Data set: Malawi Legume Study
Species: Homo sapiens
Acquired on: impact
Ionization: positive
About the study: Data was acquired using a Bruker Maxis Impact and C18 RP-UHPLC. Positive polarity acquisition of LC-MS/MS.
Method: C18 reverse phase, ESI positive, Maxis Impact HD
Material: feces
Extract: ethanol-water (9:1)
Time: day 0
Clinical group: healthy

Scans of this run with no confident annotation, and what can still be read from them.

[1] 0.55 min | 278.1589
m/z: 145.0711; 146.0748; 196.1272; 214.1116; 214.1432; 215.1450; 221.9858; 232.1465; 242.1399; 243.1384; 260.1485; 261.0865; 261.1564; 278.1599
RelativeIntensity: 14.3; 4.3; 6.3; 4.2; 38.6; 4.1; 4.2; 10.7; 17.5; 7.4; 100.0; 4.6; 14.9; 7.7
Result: Likely formula C12H23NO6 ([M+H]+, ion C12H24NO6+). This scan alone may not settle the call.
Peak formulas, by exact mass: 278.1599 precursor; 260.1485 C12H22NO5+ (H2O lost); 214.1432 C11H20NO3+ (CH2O2 + H2O lost)

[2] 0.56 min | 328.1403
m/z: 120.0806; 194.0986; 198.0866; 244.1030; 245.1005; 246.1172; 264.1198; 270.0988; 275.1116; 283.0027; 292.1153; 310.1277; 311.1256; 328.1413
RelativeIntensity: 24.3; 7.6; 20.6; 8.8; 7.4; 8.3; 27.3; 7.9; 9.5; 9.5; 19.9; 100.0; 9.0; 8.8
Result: Tentatively O=CC(NC(Cc1ccccc1)C(=O)O)C(O)C(O)C(O)CO or a related isomer (C15H21NO7, [M+H]+). This scan alone may not settle the call.
Peak formulas, by exact mass: 328.1413 precursor; 310.1277 C15H20NO6+ (H2O lost); 120.0806 C8H10N+
Ranked candidates for C15H21NO7 [M+H]+: O=CC(NC(Cc1ccccc1)C(=O)O)C(O)C(O)C(O)CO, p=0.37; NC(Cc1ccccc1)C(=O)OC(C=O)C(O)C(O)C(O)CO, p=0.06; not listed, p=0.57

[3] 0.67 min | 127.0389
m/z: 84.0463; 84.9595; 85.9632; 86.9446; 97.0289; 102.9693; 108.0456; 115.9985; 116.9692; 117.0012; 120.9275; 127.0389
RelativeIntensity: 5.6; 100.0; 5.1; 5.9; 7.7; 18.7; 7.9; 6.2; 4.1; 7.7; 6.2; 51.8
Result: Ion formula C6H7O3+; adduct and structure open. This scan alone may not settle the call. Much of the strong signal is not assigned to this ion.

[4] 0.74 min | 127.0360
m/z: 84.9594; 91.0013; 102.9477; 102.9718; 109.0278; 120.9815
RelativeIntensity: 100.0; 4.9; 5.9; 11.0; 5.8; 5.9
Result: Ion formula probably C6H7O3+. Much of the strong signal is not assigned to this ion.

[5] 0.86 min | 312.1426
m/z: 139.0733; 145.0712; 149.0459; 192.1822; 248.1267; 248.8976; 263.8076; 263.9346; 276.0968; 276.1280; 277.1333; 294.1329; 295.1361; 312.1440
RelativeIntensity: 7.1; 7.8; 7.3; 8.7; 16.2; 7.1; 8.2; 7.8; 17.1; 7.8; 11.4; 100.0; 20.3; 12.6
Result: Likely formula C15H21NO6 ([M+H]+, ion C15H22NO6+). This scan alone may not settle the call.
Peak formulas, by exact mass: 312.1440 precursor; 294.1329 C15H20NO5+ (H2O lost)
Ranked candidates for C15H21NO6 [M+H]+: CC1OC(O)(CNC(Cc2ccccc2)C(=O)O)C(O)C1O (in silico), p=0.10; not listed, p=0.90

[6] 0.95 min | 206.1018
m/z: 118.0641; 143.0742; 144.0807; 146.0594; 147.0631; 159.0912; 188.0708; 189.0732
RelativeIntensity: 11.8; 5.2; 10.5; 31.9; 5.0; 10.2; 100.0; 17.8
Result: No formula scored well. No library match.

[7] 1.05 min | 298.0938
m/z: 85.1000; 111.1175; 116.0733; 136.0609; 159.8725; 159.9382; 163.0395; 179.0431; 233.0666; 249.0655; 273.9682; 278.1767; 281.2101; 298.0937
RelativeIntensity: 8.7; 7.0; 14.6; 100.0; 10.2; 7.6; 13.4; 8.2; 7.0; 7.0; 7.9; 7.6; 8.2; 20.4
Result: Fragments with one fitting formula: 111.1175 C8H15+. No formula scored well. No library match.

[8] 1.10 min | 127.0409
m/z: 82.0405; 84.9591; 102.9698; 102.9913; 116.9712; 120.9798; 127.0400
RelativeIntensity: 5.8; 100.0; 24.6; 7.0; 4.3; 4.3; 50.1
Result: Likely inorganic or metal-containing ion.

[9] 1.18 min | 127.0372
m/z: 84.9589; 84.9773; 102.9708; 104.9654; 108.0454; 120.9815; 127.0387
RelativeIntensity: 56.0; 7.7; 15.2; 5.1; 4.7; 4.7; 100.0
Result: Likely inorganic or metal-containing ion.

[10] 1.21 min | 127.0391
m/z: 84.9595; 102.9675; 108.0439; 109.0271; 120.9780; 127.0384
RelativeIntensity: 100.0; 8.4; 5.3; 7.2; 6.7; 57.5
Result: Ion formula C6H7O3+; adduct and structure open. This scan alone may not settle the call. Much of the strong signal is not assigned to this ion.

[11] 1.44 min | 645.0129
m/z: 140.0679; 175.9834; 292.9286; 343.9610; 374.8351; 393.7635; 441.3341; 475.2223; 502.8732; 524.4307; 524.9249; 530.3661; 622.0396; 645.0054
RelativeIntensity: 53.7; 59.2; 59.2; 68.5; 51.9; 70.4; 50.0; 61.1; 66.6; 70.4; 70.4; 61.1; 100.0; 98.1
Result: Likely inorganic or metal-containing ion.

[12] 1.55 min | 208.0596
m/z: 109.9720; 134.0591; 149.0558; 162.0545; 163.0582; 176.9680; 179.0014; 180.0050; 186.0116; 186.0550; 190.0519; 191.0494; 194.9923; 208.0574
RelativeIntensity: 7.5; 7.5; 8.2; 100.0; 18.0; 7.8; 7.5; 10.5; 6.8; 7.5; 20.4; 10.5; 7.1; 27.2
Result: Ion formula C10H10NO4+; adduct and structure open. This scan alone may not settle the call.
Peak formulas, by exact mass: 162.0545 C9H8NO2+ (CH2O2 lost)

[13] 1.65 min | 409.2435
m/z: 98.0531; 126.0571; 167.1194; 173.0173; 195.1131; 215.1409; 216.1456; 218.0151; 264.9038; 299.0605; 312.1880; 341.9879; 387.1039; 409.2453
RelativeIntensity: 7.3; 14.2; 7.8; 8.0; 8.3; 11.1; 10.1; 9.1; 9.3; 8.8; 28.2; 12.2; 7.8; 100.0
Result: Ion formula probably C20H33N4O5+. This scan alone may not settle the call.

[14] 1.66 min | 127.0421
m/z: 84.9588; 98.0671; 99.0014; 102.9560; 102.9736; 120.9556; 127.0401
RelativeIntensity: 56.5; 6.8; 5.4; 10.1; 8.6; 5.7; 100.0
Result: Likely inorganic or metal-containing ion. This scan alone may not settle the call.

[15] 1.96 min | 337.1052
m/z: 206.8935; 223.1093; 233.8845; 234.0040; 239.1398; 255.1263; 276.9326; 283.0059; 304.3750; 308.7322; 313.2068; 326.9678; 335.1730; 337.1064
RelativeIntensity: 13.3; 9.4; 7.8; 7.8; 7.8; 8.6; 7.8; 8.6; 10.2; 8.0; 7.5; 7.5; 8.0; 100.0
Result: Ion formula probably C18H18NaO5+. Another ion of the same compound would help confirm this.

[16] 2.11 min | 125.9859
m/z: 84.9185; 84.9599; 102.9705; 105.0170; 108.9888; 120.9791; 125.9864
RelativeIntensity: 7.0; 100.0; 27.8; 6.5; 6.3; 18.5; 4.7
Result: Reads as calcium adduct ion (CaC3H4NO2+).

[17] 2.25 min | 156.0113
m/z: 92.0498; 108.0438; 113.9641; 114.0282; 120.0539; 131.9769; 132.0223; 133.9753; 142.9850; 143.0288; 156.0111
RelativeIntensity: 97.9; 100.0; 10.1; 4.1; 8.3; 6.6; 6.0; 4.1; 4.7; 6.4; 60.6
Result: [M+H-H2O]+ of C6H7NO3S, probably Sulfanilic acid, Nc1ccc(S(=O)(=O)O)cc1. This scan alone may not settle the call.
Peak formulas, by exact mass: 156.0111 precursor; 113.9641 C3NO2S+ (C3H6 lost); 108.0438 C6H6NO+ (OS lost); 92.0498 C6H6N+ (*c1ccc(N)cc1)
Ranked candidates for C6H7NO3S [M+H-H2O]+: Sulfanilic acid, Nc1ccc(S(=O)(=O)O)cc1, p=0.72; Aniline-2-sulfonic acid, Nc1ccccc1S(=O)(=O)O, p=0.03; not listed, p=0.25

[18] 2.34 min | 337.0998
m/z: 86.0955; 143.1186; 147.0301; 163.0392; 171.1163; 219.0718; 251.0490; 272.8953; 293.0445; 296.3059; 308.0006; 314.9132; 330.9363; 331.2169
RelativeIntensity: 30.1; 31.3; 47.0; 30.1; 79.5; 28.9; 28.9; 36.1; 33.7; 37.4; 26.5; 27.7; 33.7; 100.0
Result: Fragments with one fitting formula: 171.1163 C13H15+, 143.1186 C7H15N2O+. No formula scored well. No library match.

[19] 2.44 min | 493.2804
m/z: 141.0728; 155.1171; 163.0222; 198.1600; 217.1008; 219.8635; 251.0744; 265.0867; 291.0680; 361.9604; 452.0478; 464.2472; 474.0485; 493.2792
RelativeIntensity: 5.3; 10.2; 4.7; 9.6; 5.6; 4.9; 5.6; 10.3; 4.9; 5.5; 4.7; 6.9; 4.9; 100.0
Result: Ion formula C28H37N4O4+; adduct and structure open. This scan alone may not settle the call.

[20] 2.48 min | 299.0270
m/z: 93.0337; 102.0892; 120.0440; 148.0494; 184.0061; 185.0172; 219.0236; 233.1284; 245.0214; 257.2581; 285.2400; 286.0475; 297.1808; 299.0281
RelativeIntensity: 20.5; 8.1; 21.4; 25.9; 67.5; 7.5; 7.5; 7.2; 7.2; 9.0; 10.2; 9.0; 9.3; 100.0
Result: Likely formula C10H10N4O3S2 ([M+H]+, ion C10H11N4O3S2+).

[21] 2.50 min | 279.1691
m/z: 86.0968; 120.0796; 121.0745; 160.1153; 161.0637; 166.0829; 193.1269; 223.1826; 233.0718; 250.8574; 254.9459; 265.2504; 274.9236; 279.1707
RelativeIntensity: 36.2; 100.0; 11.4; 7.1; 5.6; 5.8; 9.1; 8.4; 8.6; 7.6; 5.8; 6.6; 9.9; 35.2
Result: Ion formula C15H23N2O3+; adduct and structure open. This scan alone may not settle the call.

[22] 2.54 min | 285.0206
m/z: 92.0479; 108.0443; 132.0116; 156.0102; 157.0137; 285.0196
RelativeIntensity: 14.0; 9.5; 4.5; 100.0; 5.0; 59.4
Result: [M+H]+ of C10H9ClN4O2S; best candidate, uncertain: Sulfachloropyridazine, Nc1ccc(S(=O)(=O)Nc2ccc(Cl)nn2)cc1. This scan alone may not settle the call.
Peak formulas, by exact mass: 285.0196 precursor; 156.0102 C4H4N4OS+•; 132.0116 C4H6NO2S+ (C6H4ClN3 lost); 108.0443 C6H6NO+ (C4H4ClN3OS lost)
Ranked candidates for C10H9ClN4O2S [M+H]+: Sulfachloropyridazine, Nc1ccc(S(=O)(=O)Nc2ccc(Cl)nn2)cc1, p=0.52; Sulfaclozine, Nc1ccc(S(=O)(=O)Nc2cncc(Cl)n2)cc1, p=0.34; sulfachlorpyrazine, Nc1ccc(S(=O)(=O)Nc2cnc(Cl)cn2)cc1, p=0.03; not listed, p=0.11

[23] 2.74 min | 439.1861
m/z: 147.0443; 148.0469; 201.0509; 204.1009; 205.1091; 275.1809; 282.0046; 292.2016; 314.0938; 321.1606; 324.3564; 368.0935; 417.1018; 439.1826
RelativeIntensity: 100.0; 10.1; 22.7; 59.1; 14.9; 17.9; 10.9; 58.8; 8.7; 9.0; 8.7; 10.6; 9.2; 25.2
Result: Ion formula probably C24H27N2O6+.

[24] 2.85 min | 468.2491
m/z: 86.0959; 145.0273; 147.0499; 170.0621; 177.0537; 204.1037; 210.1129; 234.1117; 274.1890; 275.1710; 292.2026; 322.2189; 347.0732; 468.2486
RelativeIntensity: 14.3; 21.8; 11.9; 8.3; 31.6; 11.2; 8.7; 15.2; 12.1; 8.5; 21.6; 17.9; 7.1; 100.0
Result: Likely formula C26H33N3O5 ([M+H]+, ion C26H34N3O5+).

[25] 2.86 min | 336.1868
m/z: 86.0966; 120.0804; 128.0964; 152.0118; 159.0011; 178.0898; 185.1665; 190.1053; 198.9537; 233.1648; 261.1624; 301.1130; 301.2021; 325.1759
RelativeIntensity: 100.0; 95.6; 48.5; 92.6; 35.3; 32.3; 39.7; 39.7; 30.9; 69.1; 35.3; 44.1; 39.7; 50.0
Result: Fragments with one fitting formula: 120.0804 C8H10N+, 86.0966 C5H12N+. Possible markers: 120.0804 (phenylalanine immonium), 86.0966 (leucine or isoleucine immonium). No formula scored well. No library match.

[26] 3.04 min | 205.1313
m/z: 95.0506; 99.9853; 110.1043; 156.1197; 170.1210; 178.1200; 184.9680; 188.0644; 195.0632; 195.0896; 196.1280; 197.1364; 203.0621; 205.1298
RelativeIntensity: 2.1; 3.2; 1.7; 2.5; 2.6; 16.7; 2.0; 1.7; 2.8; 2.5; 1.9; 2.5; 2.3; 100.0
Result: Ion formula C10H18N2NaO+; adduct and structure open. This scan alone may not settle the call.

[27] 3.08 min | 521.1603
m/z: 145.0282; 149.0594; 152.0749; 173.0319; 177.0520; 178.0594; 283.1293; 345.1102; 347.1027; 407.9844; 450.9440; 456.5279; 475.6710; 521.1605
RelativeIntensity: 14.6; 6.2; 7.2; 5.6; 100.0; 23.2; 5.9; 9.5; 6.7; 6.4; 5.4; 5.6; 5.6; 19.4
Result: Ion formula probably C24H29N2O9S+. This scan alone may not settle the call.

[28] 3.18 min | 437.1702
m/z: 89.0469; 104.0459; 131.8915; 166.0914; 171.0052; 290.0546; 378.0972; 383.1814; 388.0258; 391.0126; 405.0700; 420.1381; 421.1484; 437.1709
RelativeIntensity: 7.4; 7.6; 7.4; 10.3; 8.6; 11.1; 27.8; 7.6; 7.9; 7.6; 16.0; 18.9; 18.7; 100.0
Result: Ion formula probably C24H25N2O6+. This scan alone may not settle the call.

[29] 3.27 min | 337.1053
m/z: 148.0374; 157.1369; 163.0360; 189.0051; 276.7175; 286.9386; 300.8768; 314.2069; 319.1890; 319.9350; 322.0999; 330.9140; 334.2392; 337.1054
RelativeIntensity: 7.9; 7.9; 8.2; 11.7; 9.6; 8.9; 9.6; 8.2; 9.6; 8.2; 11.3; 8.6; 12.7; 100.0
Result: Ion formula probably C18H18NaO5+. Another ion of the same compound would help confirm this.
